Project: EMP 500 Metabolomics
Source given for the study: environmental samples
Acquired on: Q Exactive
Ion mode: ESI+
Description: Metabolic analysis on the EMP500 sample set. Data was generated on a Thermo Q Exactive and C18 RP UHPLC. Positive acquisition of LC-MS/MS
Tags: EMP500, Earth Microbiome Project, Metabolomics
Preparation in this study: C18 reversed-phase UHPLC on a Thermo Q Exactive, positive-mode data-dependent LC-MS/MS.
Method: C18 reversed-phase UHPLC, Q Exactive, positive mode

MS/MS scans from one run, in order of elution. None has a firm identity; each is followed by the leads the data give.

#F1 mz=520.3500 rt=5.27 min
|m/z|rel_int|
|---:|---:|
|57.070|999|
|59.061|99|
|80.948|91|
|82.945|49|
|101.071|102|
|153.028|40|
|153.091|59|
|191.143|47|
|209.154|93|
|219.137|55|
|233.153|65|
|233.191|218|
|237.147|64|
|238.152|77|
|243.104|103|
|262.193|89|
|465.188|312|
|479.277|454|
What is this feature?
Low-mass fragments fit 101.071 C4H9N2O+, 59.061 C2H7N2+, 57.070 C4H9+. No formula scored well. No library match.

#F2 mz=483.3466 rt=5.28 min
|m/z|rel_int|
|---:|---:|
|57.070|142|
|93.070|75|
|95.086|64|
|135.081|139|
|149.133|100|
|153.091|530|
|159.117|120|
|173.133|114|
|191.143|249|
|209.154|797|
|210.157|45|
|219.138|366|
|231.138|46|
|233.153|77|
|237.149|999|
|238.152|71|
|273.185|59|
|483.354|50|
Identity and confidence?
Formula candidates: C31H47O4+ (91% of fragment height); C29H48NaO4+ (91% of fragment height). Assuming C31H47O4+: fragment formulas: 273.185 C18H25O2+, 237.149 C14H21O3+, 233.153 C15H21O2+, 231.138 C15H19O2+, 219.138 C14H19O2+, 209.154 C13H21O2+, 191.143 C13H19O+, 173.133 C13H17+, 159.117 C12H15+, 153.091 C9H13O2+, 149.133 C11H17+, 135.081 C9H11O+, 95.086 C7H11+, 93.070 C7H9+, 57.070 C4H9+. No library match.

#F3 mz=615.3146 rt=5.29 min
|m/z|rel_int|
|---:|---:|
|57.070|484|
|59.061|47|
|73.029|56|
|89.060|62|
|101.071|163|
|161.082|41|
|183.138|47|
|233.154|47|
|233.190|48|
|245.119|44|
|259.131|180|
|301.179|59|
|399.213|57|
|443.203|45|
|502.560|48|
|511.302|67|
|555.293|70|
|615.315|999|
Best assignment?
Likely formula C32H48O10 ([M+Na]+, ion C32H48NaO10+). This ion alone may not settle the call.
Fragment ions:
  57.070: C4H9+
  73.029: C3H5O2+
  89.060: C4H9O2+
  183.138: C11H19O2+
  233.154: C15H21O2+
  233.190: C16H25O+
  245.119: C15H17O3+
  259.131: C14H20NaO3+
  399.213: C22H32NaO5+
  443.203: C23H32NaO7+
  511.302: C29H44NaO6+
  555.293: C30H44NaO8+ loss of C2H4O2
  615.315: C32H48NaO10+ (precursor)

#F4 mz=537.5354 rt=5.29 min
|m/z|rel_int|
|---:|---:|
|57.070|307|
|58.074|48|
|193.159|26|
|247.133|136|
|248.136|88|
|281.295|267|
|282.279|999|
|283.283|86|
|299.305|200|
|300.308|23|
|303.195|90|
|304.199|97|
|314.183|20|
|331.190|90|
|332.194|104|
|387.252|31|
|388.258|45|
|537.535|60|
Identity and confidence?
[M+H]+ of C34H68N2O2; a weak lead is N-[2-(hexadecanoylamino)ethyl]hexadecanamide, CCCCCCCCCCCCCCCC(=O)NCCNC(=O)CCCCCCCCCCCCCCC or something close to it. Class: Fatty Acyls.
Fragment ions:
  57.070: C4H9+
  281.295: C18H37N2+
  282.279: C18H36NO+
  299.305: C18H39N2O+
  537.535: C34H69N2O2+ (precursor)
Ranked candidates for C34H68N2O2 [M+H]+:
  N-[2-(hexadecanoylamino)ethyl]hexadecanamide, CCCCCCCCCCCCCCCC(=O)NCCNC(=O)CCCCCCCCCCCCCCC (0.68)
  none of these (0.32)

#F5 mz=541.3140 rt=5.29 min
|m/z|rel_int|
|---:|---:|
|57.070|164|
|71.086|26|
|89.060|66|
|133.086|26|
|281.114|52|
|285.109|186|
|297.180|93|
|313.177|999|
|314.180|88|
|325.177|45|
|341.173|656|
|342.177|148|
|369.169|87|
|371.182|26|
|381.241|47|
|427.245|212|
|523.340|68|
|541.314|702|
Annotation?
Low-mass fragments fit 89.060 C4H9O2+, 57.070 C4H9+. No formula scored well. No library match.

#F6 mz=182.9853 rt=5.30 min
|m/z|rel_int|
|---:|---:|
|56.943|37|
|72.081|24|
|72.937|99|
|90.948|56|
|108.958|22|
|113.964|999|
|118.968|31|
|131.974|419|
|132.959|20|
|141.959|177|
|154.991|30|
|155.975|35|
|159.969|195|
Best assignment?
Likely inorganic or metal-containing ion.

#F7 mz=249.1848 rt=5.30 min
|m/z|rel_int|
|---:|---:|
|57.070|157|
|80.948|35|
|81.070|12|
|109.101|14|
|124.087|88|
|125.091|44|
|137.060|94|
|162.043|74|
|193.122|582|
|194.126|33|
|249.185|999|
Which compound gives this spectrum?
Likely 3',5'-Bis(tert-butyl)-4'-hydroxyacetophenone, CC(=O)c1cc(C(C)(C)C)c(O)c(C(C)(C)C)c1 (C16H24O2, [M+H]+).
Fragment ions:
  57.070: C4H9+ (*C(C)(C)C)
  137.060: C8H9O2+
  193.122: C12H17O2+ (*c1cc(C(C)=O)cc(C(C)(C)C)c1O)
  249.185: C16H25O2+ (precursor)
Ranked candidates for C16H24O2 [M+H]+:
  3',5'-Bis(tert-butyl)-4'-hydroxyacetophenone, CC(=O)c1cc(C(C)(C)C)c(O)c(C(C)(C)C)c1 (0.70)
  methyl 3,5-ditert-butylbenzoate, COC(=O)c1cc(C(C)(C)C)cc(C(C)(C)C)c1 (0.06)
  3,5-ditert-butyl-2-methoxybenzaldehyde, COc1c(C=O)cc(C(C)(C)C)cc1C(C)(C)C (0.04)
  none of these (0.20)

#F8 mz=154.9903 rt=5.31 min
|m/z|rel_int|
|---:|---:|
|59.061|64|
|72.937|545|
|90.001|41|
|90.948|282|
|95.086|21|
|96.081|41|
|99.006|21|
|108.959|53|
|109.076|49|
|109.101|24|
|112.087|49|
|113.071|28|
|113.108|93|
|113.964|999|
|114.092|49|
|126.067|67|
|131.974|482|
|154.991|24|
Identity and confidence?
Likely inorganic or metal-containing ion.

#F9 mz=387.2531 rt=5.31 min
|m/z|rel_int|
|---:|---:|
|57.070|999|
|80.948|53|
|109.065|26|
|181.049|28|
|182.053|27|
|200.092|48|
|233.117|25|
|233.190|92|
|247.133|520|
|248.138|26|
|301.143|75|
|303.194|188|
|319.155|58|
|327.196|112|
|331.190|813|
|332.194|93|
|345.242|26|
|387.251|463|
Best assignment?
Tentative composition C24H35O4+.
Fragment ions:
  57.070: C4H9+
  233.190: C16H25O+
  247.133: C15H19O3+
  301.143: C18H21O4+ loss of C6H14
  303.194: C19H27O3+ loss of C5H8O
  327.196: C21H27O3+ loss of C3H8O
  331.190: C20H27O4+ loss of C4H8
  387.251: C24H35O4+ (precursor)

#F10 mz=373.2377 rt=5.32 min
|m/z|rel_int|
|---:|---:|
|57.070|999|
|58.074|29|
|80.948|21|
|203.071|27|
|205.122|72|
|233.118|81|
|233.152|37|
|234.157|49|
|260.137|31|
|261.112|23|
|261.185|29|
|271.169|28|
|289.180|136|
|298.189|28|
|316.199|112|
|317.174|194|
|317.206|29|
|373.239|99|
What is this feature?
Likely formula C23H32O4 ([M+H]+, ion C23H33O4+).
Fragment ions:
  57.070: C4H9+
  205.122: C13H17O2+
  233.118: C14H17O3+
  289.180: C18H25O3+ loss of C5H8O
  317.174: C19H25O4+ loss of C4H8
  373.239: C23H33O4+ (precursor)

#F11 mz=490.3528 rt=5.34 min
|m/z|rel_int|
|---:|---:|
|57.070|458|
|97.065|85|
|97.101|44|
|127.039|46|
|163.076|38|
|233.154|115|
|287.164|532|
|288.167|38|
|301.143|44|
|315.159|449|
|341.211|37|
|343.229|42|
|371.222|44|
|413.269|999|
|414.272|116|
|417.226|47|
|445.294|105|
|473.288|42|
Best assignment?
Tentative composition C29H48NO5+.
Fragment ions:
  57.070: C4H9+
  97.065: C6H9O+
  97.101: C7H13+
  127.039: C6H7O3+
  233.154: C15H21O2+
  287.164: C18H23O3+
  343.229: C22H31O3+
  413.269: C26H37O4+ loss of C3H11NO
  445.294: C27H41O5+ loss of C2H7N

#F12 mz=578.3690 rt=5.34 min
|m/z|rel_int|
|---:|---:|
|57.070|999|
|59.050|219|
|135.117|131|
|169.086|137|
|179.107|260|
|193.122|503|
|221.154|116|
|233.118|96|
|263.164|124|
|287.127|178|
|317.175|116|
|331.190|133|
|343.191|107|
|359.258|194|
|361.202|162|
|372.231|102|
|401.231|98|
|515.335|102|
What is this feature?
Likely formula C32H48O8 ([M+NH4]+, ion C32H52NO8+).
Fragment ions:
  57.070: C4H9+
  59.050: C3H7O+
  135.117: C10H15+
  169.086: C9H13O3+
  179.107: C11H15O2+
  193.122: C12H17O2+
  221.154: C14H21O2+
  233.118: C14H17O3+
  263.164: C16H23O3+
  287.127: C17H19O4+
  317.175: C19H25O4+
  331.190: C20H27O4+
  343.191: C21H27O4+
  359.258: C23H35O3+
  361.202: C21H29O5+
  372.231: C23H32O4+•
  401.231: C24H33O5+
  515.335: C31H47O6+ loss of CH5NO2

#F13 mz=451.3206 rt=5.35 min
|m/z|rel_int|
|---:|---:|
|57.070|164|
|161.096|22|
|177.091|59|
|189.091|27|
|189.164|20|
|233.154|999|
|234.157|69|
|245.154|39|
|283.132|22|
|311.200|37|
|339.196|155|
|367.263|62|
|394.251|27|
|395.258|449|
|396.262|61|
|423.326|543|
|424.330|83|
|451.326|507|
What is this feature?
Precursor loses CO to 423.326, C4H8 to 395.258. Formula candidates: C30H43O3+ (85% of fragment height). Assuming C30H43O3+: peaks explained: 423.326 C29H43O2+, 395.258 C26H35O3+, 367.263 C25H35O2+, 339.196 C22H27O3+, 233.154 C15H21O2+, 177.091 C11H13O2+, 57.070 C4H9+. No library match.

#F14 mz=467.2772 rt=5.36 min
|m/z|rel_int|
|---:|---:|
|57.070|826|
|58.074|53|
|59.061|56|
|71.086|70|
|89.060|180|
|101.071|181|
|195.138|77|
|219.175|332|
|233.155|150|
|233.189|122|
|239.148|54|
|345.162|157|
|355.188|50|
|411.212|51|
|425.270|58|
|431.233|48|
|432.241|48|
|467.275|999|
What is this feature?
Likely formula C27H40O5 ([M+Na]+, ion C27H40NaO5+). This ion alone may not settle the call.
Fragment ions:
  57.070: C4H9+
  71.086: C5H11+
  195.138: C12H19O2+
  219.175: C15H23O+
  233.155: C15H21O2+
  233.189: C14H26NaO+
  355.188: C20H28NaO4+
  425.270: C27H37O4+ loss of H3NaO
  467.275: C27H40NaO5+ (precursor)

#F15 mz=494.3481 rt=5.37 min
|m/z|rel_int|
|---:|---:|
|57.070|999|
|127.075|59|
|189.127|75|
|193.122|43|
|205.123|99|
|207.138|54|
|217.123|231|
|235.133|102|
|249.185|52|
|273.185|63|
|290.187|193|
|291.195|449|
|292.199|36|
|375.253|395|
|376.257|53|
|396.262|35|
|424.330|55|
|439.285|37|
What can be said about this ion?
Formula candidates: C28H48NO6+ (82% of fragment height). Top candidate: [M+H]+ of C28H47NO6. Assuming C28H48NO6+: fragment formulas: 375.253 C23H35O4+, 291.195 C18H27O3+, 273.185 C18H25O2+, 249.185 C16H25O2+, 235.133 C14H19O3+, 217.123 C14H17O2+, 207.138 C13H19O2+, 205.123 C13H17O2+, 193.122 C12H17O2+, 189.127 C13H17O+, 127.075 C7H11O2+, 57.070 C4H9+. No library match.

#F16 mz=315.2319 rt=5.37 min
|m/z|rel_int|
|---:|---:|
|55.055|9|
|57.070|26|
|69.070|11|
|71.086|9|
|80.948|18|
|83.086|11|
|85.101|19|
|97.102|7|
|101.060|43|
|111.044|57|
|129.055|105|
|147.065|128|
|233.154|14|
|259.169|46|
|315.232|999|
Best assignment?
Composition C21H31O2+; not identified further. A better scan would help confirm this.

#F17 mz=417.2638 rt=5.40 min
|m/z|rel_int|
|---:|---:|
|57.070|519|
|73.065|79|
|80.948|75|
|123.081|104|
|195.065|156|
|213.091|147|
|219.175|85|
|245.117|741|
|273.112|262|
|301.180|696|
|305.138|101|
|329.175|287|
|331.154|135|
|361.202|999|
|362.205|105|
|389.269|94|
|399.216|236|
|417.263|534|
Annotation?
Tentative composition C25H37O5+.
Fragment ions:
  57.070: C4H9+
  73.065: C4H9O+
  123.081: C8H11O+
  195.065: C10H11O4+
  213.091: C14H13O2+
  219.175: C15H23O+
  245.117: C15H17O3+
  273.112: C16H17O4+
  301.180: C19H25O3+
  305.138: C17H21O5+
  329.175: C20H25O4+ loss of C5H12O
  331.154: C19H23O5+ loss of C6H14
  361.202: C21H29O5+ loss of C4H8
  389.269: C24H37O4+ loss of CO
  417.263: C25H37O5+ (precursor)

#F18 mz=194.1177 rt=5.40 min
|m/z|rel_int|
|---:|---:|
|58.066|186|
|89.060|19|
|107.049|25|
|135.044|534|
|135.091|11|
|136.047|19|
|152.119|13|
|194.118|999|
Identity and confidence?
Likely formula C11H16NO2 ([M]+, ion C11H16NO2+).
Fragment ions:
  58.066: C3H8N+
  107.049: C7H7O+ loss of C4H9NO
  135.044: C8H7O2+ loss of C3H9N
  194.118: C11H16NO2+ (precursor)
Ranked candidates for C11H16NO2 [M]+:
  (4-carboxyphenyl)methyl-trimethylazanium, C[N+](C)(C)Cc1ccc(C(=O)O)cc1 (0.57)
  (3-carboxyphenyl)methyl-trimethylazanium, C[N+](C)(C)Cc1cccc(C(=O)O)c1 (0.06)
  none of these (0.37)

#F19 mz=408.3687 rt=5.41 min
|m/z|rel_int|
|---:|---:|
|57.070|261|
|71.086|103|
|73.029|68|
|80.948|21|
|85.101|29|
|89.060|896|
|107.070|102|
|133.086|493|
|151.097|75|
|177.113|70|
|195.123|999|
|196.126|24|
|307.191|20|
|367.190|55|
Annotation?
[M+NH4]+ of C22H46O5; a weak lead is 2-[2-[2-(2-tetradecoxyethoxy)ethoxy]ethoxy]ethanol, CCCCCCCCCCCCCCOCCOCCOCCOCCO or something close to it. Class: Organooxygen compounds.
Fragment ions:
  57.070: C4H9+
  71.086: C5H11+
  73.029: C3H5O2+
  107.070: C4H11O3+
  151.097: C6H15O4+
  195.123: C8H19O5+
Ranked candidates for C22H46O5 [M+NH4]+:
  2-[2-[2-(2-tetradecoxyethoxy)ethoxy]ethoxy]ethanol, CCCCCCCCCCCCCCOCCOCCOCCOCCO (0.63)
  none of these (0.37)

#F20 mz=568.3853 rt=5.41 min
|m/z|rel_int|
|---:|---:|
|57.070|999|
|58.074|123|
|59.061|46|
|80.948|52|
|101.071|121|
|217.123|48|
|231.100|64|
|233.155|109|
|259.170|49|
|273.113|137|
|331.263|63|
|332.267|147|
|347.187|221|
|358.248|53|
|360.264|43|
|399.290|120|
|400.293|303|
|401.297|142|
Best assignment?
Tentative composition C31H54NO8+. This ion alone may not settle the call.
Fragment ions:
  57.070: C4H9+
  217.123: C14H17O2+
  233.155: C15H21O2+
  259.170: C17H23O2+
  273.113: C16H17O4+
  331.263: C22H35O2+

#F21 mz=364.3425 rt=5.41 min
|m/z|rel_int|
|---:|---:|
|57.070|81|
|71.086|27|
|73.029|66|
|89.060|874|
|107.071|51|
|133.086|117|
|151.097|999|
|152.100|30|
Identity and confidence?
[M+NH4]+ of C20H42O4; a weak lead is 2-[2-(2-tetradecoxyethoxy)ethoxy]ethanol, CCCCCCCCCCCCCCOCCOCCOCCO or something close to it. Class: Organooxygen compounds.
Fragment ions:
  57.070: C4H9+
  73.029: C3H5O2+
  107.071: C4H11O3+
  151.097: C6H15O4+
Ranked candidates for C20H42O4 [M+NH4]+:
  2-[2-(2-tetradecoxyethoxy)ethoxy]ethanol, CCCCCCCCCCCCCCOCCOCCOCCO (0.59)
  none of these (0.41)

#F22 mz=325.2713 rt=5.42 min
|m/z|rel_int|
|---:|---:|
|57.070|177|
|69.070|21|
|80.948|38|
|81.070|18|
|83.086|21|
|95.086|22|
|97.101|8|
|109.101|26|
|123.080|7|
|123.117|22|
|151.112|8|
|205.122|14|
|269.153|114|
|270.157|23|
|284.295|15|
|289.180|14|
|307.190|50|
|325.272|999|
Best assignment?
Likely formula C18H38O3 ([M+Na]+, ion C18H38NaO3+). This ion alone may not settle the call.
Fragment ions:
  57.070: C4H9+
  69.070: C5H9+
  81.070: C6H9+
  83.086: C6H11+
  95.086: C7H11+
  97.101: C7H13+
  109.101: C8H13+
  123.117: C9H15+
  325.272: C18H38NaO3+ (precursor)

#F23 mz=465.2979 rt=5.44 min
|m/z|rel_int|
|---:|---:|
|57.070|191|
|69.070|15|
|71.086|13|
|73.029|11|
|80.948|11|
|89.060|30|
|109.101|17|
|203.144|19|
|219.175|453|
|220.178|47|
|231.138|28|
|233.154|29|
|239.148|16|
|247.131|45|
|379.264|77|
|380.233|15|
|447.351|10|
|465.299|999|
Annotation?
Tentative composition C28H42NaO4+.
Fragment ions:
  57.070: C4H9+
  203.144: C14H19O+
  219.175: C15H23O+
  231.138: C15H19O2+
  233.154: C15H21O2+
  247.131: C13H20NaO3+
  379.264: C26H35O2+ loss of C2H7NaO2
  465.299: C28H42NaO4+ (precursor)

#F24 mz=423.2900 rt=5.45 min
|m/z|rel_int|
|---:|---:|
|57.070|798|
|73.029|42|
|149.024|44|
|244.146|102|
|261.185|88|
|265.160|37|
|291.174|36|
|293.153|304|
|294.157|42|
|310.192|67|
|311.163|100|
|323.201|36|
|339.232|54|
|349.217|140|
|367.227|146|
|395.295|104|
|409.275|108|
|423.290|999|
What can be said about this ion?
Tentative composition C28H39O3+.
Fragment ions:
  57.070: C4H9+
  73.029: C3H5O2+
  149.024: C8H5O3+
  244.146: C16H20O2+•
  261.185: C17H25O2+
  265.160: C19H21O+
  291.174: C21H23O+
  293.153: C20H21O2+
  311.163: C20H23O3+
  323.201: C22H27O2+
  339.232: C23H31O2+ loss of C5H8O
  349.217: C24H29O2+ loss of C4H10O
  367.227: C24H31O3+ loss of C4H8
  395.295: C27H39O2+ loss of CO
  409.275: C27H37O3+ loss of CH2
  423.290: C28H39O3+ (precursor)

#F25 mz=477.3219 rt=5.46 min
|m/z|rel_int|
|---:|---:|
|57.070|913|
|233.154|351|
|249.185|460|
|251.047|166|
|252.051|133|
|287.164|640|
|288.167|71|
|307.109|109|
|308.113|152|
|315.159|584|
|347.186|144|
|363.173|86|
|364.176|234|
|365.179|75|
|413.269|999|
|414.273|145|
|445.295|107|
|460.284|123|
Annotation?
Precursor loses CH4O to 445.295. Low-mass fragments fit 57.070 C4H9+. No formula scored well. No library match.
